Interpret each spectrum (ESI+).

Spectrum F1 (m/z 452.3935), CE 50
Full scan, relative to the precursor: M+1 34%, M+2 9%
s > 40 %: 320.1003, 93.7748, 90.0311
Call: Best ion formula, uncertain: C24H54NO6+. A better scan would help confirm this. Some main peaks are unassigned, so the spectrum may be mixed. RT = 33 s

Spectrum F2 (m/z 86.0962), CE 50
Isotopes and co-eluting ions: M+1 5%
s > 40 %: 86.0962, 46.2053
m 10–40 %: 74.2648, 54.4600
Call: Composition C5H12N+; not identified further. A better scan would help confirm this. Some main peaks are unassigned, so the spectrum may be mixed. RT = 32 s

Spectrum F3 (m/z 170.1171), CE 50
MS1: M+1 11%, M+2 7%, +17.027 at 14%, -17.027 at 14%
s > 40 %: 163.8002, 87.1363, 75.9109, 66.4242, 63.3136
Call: Best ion formula, uncertain: C9H16NO2+. A better scan would help confirm this. Some main peaks are unassigned, so the spectrum may be mixed. RT = 33 s

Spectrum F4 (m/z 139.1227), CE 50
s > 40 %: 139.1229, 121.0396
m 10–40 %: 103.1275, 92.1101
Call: Best ion formula, uncertain: C8H15N2+. The spectrum may be mixed. RT = 32 s

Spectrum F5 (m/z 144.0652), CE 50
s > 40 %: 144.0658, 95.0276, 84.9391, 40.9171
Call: Best ion formula, uncertain: C6H10NO3+. The spectrum may be mixed. RT = 32 s

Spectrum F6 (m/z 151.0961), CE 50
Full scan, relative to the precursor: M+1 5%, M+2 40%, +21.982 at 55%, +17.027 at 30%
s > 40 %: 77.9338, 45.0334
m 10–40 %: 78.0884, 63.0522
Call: Likely formula C6H14O4 ([M+H]+, ion C6H15O4+). Some main peaks are unassigned, so the spectrum may be mixed. RT = 33 s

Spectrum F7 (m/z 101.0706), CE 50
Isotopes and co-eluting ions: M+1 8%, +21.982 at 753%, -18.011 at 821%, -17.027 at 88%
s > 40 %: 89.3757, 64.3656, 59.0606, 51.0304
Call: Best ion formula, uncertain: C4H9N2O+. Some main peaks are unassigned, so the spectrum may be mixed. RT = 33 s

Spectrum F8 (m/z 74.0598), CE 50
s > 40 %: 46.0651 [C2H8N+ loss of CO]
m 10–40 %: 74.0600 [precursor], 70.7967, 64.0845, 57.0698
Call: Likely formula C3H7NO ([M+H]+, ion C3H8NO+). Confidence 0.79. The spectrum may be mixed. RT = 33 s.
Possible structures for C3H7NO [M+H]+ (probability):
- Dimethylformamide, CN(C)C=O 0.38
- N-Methylacetamide, CNC(C)=O 0.10
- 2-methyloxiran-2-amine, CC1(N)CO1 0.07
- other 0.45

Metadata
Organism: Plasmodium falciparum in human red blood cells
MS platform: Thermo Orbitrap Exploris 240
Strain: PfD7-GFP
Health: infected
Material: red blood cells
Time: 8 h
Dose: 41 µM
This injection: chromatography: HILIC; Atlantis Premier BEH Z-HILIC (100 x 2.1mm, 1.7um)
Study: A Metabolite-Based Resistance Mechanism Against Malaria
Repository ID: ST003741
